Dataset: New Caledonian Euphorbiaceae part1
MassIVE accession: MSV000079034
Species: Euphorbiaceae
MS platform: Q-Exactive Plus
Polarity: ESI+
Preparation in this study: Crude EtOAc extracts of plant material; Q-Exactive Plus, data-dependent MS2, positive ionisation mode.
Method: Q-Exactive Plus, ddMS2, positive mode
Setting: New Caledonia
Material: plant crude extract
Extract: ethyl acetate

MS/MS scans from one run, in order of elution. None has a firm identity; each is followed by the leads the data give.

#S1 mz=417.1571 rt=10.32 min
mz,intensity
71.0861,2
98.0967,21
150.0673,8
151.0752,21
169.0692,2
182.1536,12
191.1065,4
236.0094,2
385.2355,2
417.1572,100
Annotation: Small ions: 98.0967 C6H12N+, 71.0861 C5H11+. Formula: undetermined. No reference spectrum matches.

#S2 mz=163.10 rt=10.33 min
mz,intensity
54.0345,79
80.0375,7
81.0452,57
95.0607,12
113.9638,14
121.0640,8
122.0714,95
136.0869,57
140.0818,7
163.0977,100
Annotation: Small ions: 95.0607 C5H7N2+, 81.0452 C4H5N2+. Formula: undetermined. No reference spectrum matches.

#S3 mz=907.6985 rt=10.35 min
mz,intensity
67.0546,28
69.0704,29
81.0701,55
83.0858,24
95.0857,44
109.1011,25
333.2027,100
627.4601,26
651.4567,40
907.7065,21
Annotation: Small ions: 109.1011 C8H13+, 95.0857 C7H11+, 83.0858 C6H11+, 81.0701 C6H9+, 69.0704 C5H9+, 67.0546 C5H7+. Formula: undetermined. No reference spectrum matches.

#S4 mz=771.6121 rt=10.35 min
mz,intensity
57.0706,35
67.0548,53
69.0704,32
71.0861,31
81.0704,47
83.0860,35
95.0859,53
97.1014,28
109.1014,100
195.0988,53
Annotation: Small ions: 109.1014 C8H13+, 97.1014 C7H13+, 95.0859 C7H11+, 83.0860 C6H11+, 81.0704 C6H9+, 71.0861 C5H11+, 69.0704 C5H9+, 67.0548 C5H7+, 57.0706 C4H9+. Formula: undetermined. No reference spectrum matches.

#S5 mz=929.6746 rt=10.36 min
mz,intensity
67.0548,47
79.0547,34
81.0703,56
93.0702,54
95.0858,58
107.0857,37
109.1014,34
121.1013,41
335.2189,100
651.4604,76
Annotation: Best ion formula, uncertain: C57H92NaO8+.

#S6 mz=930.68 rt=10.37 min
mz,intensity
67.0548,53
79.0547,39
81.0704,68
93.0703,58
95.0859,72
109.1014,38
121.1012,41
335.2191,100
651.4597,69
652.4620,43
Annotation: Small ions: 109.1014 C8H13+, 95.0859 C7H11+, 93.0703 C7H9+, 81.0704 C6H9+, 79.0547 C6H7+, 67.0548 C5H7+. Formula: undetermined. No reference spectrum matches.

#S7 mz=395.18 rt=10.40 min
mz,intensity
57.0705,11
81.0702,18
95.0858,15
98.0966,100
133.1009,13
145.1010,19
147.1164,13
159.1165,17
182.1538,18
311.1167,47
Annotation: Small ions: 159.1165 C12H15+, 145.1010 C11H13+, 98.0966 C6H12N+, 95.0858 C7H11+, 81.0702 C6H9+, 57.0705 C4H9+. Formula: undetermined. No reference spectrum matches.

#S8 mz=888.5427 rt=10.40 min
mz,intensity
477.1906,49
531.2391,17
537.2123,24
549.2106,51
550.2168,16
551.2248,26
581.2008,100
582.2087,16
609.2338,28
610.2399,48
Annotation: Formula: undetermined. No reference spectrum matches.
